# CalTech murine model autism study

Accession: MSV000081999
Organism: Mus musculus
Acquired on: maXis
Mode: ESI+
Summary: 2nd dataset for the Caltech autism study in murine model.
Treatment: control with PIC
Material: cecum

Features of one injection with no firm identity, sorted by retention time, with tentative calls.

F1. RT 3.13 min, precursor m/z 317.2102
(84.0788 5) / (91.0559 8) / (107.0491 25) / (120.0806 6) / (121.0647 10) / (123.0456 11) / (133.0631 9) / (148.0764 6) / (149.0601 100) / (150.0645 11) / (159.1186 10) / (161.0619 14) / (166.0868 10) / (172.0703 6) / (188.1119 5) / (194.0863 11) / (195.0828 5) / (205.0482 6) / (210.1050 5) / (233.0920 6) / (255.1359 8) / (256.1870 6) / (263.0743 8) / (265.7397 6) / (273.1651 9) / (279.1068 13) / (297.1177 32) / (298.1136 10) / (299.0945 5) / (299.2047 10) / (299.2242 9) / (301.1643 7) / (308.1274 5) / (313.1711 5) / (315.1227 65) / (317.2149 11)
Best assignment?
The ion is C20H29O3+.

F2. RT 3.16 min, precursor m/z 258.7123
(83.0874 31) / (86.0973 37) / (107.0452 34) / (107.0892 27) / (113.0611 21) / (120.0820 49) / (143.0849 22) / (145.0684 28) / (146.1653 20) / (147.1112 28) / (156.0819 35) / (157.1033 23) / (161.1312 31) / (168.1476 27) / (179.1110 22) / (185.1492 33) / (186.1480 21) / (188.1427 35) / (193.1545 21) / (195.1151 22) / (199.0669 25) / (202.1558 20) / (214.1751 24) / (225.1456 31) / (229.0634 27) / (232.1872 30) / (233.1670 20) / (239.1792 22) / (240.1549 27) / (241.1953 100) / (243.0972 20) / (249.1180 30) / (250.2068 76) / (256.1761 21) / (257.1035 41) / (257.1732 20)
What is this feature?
No formula scored well. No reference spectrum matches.

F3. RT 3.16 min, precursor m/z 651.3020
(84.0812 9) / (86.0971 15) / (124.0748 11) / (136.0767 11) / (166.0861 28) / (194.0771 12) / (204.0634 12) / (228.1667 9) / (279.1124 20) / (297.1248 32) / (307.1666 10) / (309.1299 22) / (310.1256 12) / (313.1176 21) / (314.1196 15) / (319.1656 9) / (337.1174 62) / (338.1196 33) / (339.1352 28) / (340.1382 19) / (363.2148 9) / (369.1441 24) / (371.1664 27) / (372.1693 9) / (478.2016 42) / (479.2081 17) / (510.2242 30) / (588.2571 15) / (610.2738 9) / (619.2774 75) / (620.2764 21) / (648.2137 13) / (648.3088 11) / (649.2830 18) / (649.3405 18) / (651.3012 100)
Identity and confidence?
Likely formula C34H42N4O9 ([M+H]+, ion C34H43N4O9+). Confidence 0.83.
Ranked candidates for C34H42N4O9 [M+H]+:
COC(=O)C1C(=O)c2c([nH]c(CC3NC(=O)C(C)=C3CCO)c2C)C1c1[nH]c(CC2NC(=O)C(CCO)=C2C)c(C)c1CCC(=O)O (in silico), p=17%
something else, p=83%
Peak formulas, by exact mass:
84.0812 C5H10N+
86.0971 C5H12N+
124.0748 C7H10NO+
136.0767 C8H10NO+
166.0861 C9H12NO2+
194.0771 C5H12N3O5+
279.1124 C17H15N2O2+
310.1256 C10H20N3O8+
313.1176 C17H17N2O4+
319.1656 C17H23N2O4+
337.1174 C19H17N2O4+
340.1382 C16H22NO7+
369.1441 C20H21N2O5+
371.1664 C25H23O3+
478.2016 C31H28NO4+ loss of C3H15N3O5
479.2081 C28H31O7+ loss of C6H12N4O2
610.2738 C32H40N3O9+ loss of C2H3N
619.2774 C33H39N4O8+ loss of CH4O
651.3012 precursor

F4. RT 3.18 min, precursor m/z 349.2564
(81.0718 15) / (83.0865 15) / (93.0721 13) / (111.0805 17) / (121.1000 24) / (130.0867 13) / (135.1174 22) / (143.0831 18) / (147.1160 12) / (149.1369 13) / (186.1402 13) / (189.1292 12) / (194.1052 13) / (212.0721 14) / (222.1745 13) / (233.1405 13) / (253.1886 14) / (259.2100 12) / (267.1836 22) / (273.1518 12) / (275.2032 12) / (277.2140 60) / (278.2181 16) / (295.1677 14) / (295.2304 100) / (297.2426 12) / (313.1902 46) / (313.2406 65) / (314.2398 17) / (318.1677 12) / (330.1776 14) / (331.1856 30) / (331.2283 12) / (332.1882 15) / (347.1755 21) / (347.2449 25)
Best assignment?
Best ion formula, uncertain: C18H37O6+. A better scan would help confirm this. Some main peaks are unassigned, so the spectrum may be mixed.

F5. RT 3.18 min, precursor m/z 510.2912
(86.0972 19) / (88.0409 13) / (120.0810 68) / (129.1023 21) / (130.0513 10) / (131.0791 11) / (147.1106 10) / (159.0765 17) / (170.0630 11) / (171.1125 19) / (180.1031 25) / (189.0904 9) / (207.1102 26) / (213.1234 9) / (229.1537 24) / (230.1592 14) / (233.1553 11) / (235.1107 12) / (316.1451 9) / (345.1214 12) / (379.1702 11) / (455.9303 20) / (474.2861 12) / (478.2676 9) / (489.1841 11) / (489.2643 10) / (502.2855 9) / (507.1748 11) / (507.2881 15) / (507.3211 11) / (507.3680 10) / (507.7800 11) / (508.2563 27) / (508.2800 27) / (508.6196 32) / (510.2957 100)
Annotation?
Losses from the precursor: CH4O to 478.2676. Fragments with one fitting formula: 120.0810 C8H10N+, 86.0972 C5H12N+. Commonly read as 120.0810 (phenylalanine immonium), 86.0972 (leucine or isoleucine immonium), though other structures fit. No formula scored well. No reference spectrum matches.

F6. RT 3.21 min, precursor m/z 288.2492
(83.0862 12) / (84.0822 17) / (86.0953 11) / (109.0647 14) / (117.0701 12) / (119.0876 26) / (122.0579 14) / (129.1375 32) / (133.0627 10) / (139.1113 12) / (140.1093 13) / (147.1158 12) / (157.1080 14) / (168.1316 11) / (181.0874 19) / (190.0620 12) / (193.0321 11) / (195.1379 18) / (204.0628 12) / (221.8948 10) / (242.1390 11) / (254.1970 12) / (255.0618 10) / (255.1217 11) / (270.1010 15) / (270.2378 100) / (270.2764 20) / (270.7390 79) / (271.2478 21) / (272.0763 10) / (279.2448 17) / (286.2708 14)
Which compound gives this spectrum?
Losses from the precursor: H2O to 270.2378. Fragments with one fitting formula: 86.0953 C5H12N+, 83.0862 C6H11+. No formula scored well. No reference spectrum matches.

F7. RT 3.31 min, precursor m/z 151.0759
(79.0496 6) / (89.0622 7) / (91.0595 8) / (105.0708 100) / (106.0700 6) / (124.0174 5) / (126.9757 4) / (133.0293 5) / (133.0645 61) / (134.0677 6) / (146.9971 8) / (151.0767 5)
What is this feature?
Best ion formula, uncertain: C9H11O2+. This ion alone may not settle the call. Confidence 0.71.
Peak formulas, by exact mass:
105.0708 C8H9+ loss of CH2O2
133.0645 C9H9O+ loss of H2O
151.0767 precursor

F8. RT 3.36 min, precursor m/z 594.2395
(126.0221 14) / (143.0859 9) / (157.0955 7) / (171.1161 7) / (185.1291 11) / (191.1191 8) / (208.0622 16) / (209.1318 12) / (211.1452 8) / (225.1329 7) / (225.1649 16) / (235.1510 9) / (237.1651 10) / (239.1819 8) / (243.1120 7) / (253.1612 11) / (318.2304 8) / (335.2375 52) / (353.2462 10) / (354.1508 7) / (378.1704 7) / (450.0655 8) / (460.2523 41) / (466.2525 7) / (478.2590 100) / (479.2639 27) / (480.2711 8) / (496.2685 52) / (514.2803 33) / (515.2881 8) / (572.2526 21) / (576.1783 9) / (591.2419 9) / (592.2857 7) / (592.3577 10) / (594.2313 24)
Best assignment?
Best ion formula, uncertain: C26H44NO10S2+. Confidence 0.63.
Ranked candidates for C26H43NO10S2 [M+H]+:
Taurocholenate sulfate, CC(C=CC(=O)NCCS(=O)(=O)O)C1CCC2C3C(O)CC4CC(OS(=O)(=O)O)CCC4(C)C3CC(O)C12C, p=18%
CC(CCC(=O)NCCS(=O)(=O)O)C1CCC2C3C(O)C=C4CC(OS(=O)(=O)O)CCC4(C)C3CC(O)C12C, p=13%
something else, p=69%
Peak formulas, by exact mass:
126.0221 C2H8NO3S+
143.0859 C11H11+
171.1161 C13H15+
208.0622 C7H14NO4S+
209.1318 C16H17+
225.1329 C9H21O6+
225.1649 C17H21+
235.1510 C15H23S+
239.1819 C15H27S+
253.1612 C15H25OS+
318.2304 C17H36NS2+
353.2462 C24H33O2+
514.2803 C26H44NO7S+ loss of SO3
515.2881 C26H43O10+ loss of HNS2
